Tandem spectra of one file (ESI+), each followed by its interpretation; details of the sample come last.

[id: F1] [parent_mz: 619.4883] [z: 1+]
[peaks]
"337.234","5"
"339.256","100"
Ion formula probably C36H68NaO6+. This scan alone may not settle the call. Eluted at 9.4 min.

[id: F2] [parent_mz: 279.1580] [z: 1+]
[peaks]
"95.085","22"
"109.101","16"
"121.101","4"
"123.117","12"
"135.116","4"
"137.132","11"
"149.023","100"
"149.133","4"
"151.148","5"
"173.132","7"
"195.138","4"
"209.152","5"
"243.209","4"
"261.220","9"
Ion C16H23O4+, likely [M+H]+ of C16H22O4; structure open. Class: Benzene and substituted derivatives. Confidence 0.90. Eluted at 10.0 min.
Peak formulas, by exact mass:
  95.085 C7H11+
  109.101 C8H13+
  121.101 C9H13+
  123.117 C9H15+
  135.116 C10H15+
  137.132 C10H17+
  149.023 C8H5O3+
  149.133 C11H17+
  151.148 C11H19+
  173.132 C13H17+
  195.138 C12H19O2+ (C4H4O2 lost)
  209.152 C13H21O2+ (C3H2O2 lost)
Structure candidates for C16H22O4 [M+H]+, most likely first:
  Dibutyl phthalate, CCCCOC(=O)c1ccccc1C(=O)OCCCC 30%
  Diisobutyl phthalate, CC(C)COC(=O)c1ccccc1C(=O)OCC(C)C 7%
  MEHP, CCCCC(CC)COC(=O)c1ccccc1C(=O)O 5%
  something else 58%

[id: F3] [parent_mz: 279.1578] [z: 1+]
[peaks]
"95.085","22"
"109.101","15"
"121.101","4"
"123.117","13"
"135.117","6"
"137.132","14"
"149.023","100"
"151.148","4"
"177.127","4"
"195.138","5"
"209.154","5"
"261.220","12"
Ion C16H23O4+, likely [M+H]+ of C16H22O4; structure open. Class: Benzene and substituted derivatives. Confidence 0.99. Eluted at 9.5 min.
Peak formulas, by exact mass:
  95.085 C7H11+
  109.101 C8H13+
  121.101 C9H13+
  123.117 C9H15+
  135.117 C10H15+
  137.132 C10H17+
  149.023 C8H5O3+
  151.148 C11H19+
  177.127 C12H17O+
  195.138 C12H19O2+ (C4H4O2 lost)
Structure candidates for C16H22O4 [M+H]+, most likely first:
  Dibutyl phthalate, CCCCOC(=O)c1ccccc1C(=O)OCCCC 30%
  Diisobutyl phthalate, CC(C)COC(=O)c1ccccc1C(=O)OCC(C)C 10%
  MEHP, CCCCC(CC)COC(=O)c1ccccc1C(=O)O 4%
  something else 56%

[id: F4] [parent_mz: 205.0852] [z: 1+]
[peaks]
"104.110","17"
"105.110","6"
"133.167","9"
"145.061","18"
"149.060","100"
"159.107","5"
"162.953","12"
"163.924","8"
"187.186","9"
Ion formula probably C12H13O3+. This scan alone may not settle the call. Confidence 0.77. Eluted at 9.4 min.
Peak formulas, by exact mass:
  149.060 C9H9O2+ (C3H4O lost)
Structure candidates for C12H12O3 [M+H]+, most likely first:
  2-methoxy-7-prop-1-en-2-yl-1-benzofuran-3-one, C=C(C)c1cccc2c1OC(OC)C2=O 6%
  Benzophomopsin A, CC1OC12C=Cc1cccc(O)c1CO2 4%
  (4-oxo-2,3-dihydro-1H-naphthalen-1-yl) acetate, CC(=O)OC1CCC(=O)c2ccccc21 3%
  something else 87%

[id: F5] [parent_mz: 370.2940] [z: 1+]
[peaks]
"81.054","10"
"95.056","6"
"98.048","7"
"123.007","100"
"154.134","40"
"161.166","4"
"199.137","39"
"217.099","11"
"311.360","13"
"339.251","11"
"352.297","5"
Ion formula probably C21H40NO4+. This scan alone may not settle the call. Confidence 0.73. Eluted at 9.8 min.
Peak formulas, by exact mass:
  339.251 C20H35O4+ (CH5N lost)

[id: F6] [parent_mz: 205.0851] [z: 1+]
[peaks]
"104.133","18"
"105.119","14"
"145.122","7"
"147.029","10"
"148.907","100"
Ion formula probably C12H13O3+. This scan alone may not settle the call. Some main peaks are unassigned, so the spectrum may be mixed. Eluted at 10.1 min.

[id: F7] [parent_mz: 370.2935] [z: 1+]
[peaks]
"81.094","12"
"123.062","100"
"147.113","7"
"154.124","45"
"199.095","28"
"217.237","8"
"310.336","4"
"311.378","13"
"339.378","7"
Ion formula probably C21H40NO4+. This scan alone may not settle the call. Eluted at 9.6 min.

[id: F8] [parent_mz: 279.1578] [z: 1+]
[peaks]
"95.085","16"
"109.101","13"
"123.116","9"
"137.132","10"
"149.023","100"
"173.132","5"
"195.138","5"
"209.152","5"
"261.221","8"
Ion C16H23O4+, likely [M+H]+ of C16H22O4; structure open. Class: Benzene and substituted derivatives. Confidence 0.94. Eluted at 9.6 min.
Peak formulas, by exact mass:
  95.085 C7H11+
  109.101 C8H13+
  123.116 C9H15+
  137.132 C10H17+
  149.023 C8H5O3+
  173.132 C13H17+
  195.138 C12H19O2+ (C4H4O2 lost)
  209.152 C13H21O2+ (C3H2O2 lost)
Structure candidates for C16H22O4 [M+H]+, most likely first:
  Dibutyl phthalate, CCCCOC(=O)c1ccccc1C(=O)OCCCC 30%
  Diisobutyl phthalate, CC(C)COC(=O)c1ccccc1C(=O)OCC(C)C 7%
  MEHP, CCCCC(CC)COC(=O)c1ccccc1C(=O)O 5%
  something else 58%

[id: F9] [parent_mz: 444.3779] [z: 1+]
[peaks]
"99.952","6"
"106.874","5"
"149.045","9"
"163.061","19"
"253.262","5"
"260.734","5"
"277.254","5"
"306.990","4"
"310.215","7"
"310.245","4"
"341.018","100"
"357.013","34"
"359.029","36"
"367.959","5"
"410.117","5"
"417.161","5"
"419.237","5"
Reads as siloxane background ion. Confidence 0.95. Eluted at 10.1 min.

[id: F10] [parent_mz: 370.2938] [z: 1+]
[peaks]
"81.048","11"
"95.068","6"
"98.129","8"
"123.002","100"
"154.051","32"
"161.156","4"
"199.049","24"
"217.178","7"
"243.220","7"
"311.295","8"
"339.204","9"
Ion formula probably C21H40NO4+. This scan alone may not settle the call. Eluted at 10.1 min.

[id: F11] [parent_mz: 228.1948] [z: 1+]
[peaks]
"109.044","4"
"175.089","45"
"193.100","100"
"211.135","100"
Ion formula probably C13H26NO2+. This scan alone may not settle the call. Some main peaks are unassigned, so the spectrum may be mixed. Eluted at 9.7 min.

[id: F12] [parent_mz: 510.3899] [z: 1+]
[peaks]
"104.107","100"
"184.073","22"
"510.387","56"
Probably LPC O-18:0, C26H56NO6P, as [M+H]+. Confidence 0.75. Eluted at 9.9 min.
Peak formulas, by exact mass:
  104.107 C5H14NO+
  184.073 C5H15NO4P+
  510.387 precursor

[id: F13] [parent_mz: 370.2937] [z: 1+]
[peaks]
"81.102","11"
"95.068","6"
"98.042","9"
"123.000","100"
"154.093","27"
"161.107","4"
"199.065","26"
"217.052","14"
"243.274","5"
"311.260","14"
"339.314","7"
Ion formula probably C21H40NO4+. This scan alone may not settle the call. Some main peaks are unassigned, so the spectrum may be mixed. Eluted at 10.0 min.

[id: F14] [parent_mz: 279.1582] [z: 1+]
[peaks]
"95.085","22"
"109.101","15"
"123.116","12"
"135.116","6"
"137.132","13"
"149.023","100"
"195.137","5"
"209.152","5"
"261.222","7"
Ion C16H23O4+, likely [M+H]+ of C16H22O4; structure open. Class: Benzene and substituted derivatives. Confidence 0.93. Eluted at 9.8 min.
Peak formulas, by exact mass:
  95.085 C7H11+
  109.101 C8H13+
  123.116 C9H15+
  135.116 C10H15+
  137.132 C10H17+
  149.023 C8H5O3+
  195.137 C12H19O2+ (C4H4O2 lost)
  209.152 C13H21O2+ (C3H2O2 lost)
Structure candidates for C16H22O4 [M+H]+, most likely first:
  Dibutyl phthalate, CCCCOC(=O)c1ccccc1C(=O)OCCCC 30%
  Diisobutyl phthalate, CC(C)COC(=O)c1ccccc1C(=O)OCC(C)C 7%
  MEHP, CCCCC(CC)COC(=O)c1ccccc1C(=O)O 5%
  something else 58%

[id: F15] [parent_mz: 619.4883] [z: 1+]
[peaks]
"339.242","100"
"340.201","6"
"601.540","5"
Ion formula probably C36H68NaO6+. This scan alone may not settle the call. Some main peaks are unassigned, so the spectrum may be mixed. Eluted at 9.7 min.

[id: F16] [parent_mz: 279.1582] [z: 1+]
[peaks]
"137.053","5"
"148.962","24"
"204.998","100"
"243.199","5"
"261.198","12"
The ion is C16H23O4+. This scan alone may not settle the call. Some main peaks are unassigned, so the spectrum may be mixed. Eluted at 9.8 min.

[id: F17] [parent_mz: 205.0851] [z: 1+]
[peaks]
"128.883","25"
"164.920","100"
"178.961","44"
Reads as inorganic or metal-containing ion. This scan alone may not settle the call. Confidence 0.78. Eluted at 10.1 min.

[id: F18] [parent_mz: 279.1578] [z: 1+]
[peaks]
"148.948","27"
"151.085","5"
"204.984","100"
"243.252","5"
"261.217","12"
The ion is C16H23O4+. This scan alone may not settle the call. Some main peaks are unassigned, so the spectrum may be mixed. Eluted at 9.6 min.

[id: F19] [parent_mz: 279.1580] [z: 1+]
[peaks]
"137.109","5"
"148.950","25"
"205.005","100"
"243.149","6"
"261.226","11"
The ion is C16H23O4+. This scan alone may not settle the call. Some main peaks are unassigned, so the spectrum may be mixed. Eluted at 10.0 min.

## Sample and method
Species: Homo sapiens
MS platform: LTQ Velos ETD
Method: LC-MS/MS lipidomics positive mode
Clinical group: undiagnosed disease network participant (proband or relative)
Material: blood plasma
Title: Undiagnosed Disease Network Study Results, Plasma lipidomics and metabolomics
